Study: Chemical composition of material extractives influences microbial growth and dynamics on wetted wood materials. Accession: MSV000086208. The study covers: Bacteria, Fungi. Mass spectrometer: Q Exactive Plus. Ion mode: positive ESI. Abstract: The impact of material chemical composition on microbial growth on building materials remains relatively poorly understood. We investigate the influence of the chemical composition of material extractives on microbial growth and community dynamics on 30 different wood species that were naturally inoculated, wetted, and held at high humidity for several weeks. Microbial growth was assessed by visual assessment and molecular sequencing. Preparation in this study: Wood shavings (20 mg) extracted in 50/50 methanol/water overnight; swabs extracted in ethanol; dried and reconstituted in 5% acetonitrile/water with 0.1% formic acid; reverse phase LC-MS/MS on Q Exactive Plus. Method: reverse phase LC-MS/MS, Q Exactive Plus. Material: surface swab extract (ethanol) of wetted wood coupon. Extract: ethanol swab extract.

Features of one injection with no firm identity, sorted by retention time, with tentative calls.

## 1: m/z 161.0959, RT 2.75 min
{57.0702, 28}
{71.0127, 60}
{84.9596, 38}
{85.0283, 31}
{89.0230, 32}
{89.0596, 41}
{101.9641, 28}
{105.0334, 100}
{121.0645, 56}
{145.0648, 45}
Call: Small ions: 57.0702 C4H9+.

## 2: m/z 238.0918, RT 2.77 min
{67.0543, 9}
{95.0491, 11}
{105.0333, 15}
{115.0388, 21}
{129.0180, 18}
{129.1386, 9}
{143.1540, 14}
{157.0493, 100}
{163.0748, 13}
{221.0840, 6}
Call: Small ions: 115.0388 C5H7O3+.

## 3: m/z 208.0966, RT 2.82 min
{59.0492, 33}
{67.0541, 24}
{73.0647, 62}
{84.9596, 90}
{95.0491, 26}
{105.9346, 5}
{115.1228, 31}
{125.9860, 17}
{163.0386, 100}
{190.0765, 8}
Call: Small ions: 67.0541 C5H7+, 59.0492 C3H7O+.

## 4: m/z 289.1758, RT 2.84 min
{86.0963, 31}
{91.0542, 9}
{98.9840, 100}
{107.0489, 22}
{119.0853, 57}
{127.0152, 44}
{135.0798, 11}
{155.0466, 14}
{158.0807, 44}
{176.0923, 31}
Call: Small ions: 119.0853 C9H11+, 91.0542 C7H7+, 86.0963 C5H12N+. Possible markers: 86.0963 (leucine or isoleucine immonium).

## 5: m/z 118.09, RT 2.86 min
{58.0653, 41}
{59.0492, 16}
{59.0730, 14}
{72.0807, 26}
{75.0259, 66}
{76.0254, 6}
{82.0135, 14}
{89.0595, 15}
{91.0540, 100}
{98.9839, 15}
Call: Unassigned.

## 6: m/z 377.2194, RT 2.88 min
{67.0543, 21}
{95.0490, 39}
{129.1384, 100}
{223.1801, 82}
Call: Small ions: 129.1384 C7H17N2+, 67.0543 C5H7+.

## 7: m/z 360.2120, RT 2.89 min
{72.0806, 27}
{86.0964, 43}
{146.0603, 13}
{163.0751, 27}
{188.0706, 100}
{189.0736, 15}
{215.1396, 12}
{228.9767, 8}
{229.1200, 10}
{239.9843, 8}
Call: Small ions: 86.0964 C5H12N+, 72.0806 C4H10N+. Possible markers: 86.0964 (leucine or isoleucine immonium).

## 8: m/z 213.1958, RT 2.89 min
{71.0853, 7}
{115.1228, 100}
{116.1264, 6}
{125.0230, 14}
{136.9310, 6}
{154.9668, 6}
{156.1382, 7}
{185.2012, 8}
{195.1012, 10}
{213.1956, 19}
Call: Small ions: 115.1228 C6H15N2+, 71.0853 C5H11+.

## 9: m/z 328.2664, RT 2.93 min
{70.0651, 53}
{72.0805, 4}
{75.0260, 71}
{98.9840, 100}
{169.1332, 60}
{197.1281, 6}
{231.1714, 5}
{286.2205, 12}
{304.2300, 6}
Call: Small ions: 70.0651 C4H8N+. Possible markers: 70.0651 (proline immonium).

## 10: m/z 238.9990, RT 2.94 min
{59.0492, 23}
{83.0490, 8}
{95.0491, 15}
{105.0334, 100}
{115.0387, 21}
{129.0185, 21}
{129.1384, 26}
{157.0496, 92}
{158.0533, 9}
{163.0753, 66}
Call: No confident match or formula.

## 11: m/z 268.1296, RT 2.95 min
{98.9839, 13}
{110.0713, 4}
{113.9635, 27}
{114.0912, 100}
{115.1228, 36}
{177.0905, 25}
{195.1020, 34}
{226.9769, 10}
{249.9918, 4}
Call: Small ions: 115.1228 C6H15N2+.

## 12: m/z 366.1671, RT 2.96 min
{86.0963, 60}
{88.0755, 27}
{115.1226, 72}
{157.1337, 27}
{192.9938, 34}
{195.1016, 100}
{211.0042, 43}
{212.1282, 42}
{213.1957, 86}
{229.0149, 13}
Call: Small ions: 115.1226 C6H15N2+, 88.0755 C4H10NO+, 86.0963 C5H12N+. Possible markers: 86.0963 (leucine or isoleucine immonium).

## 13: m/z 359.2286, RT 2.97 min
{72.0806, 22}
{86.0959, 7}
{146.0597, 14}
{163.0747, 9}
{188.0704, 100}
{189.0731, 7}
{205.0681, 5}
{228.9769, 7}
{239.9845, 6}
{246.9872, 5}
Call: Small ions: 86.0959 C5H12N+, 72.0806 C4H10N+.

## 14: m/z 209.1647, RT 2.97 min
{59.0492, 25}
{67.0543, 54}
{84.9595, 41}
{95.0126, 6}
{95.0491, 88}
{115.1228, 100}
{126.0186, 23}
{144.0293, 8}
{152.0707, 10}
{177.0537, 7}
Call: Small ions: 115.1228 C6H15N2+, 67.0543 C5H7+, 59.0492 C3H7O+.

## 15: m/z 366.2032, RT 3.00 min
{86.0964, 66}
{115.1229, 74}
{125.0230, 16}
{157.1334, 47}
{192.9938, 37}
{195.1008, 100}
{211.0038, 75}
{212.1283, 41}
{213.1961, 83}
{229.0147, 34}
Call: Small ions: 115.1229 C6H15N2+, 86.0964 C5H12N+. Possible markers: 86.0964 (leucine or isoleucine immonium).
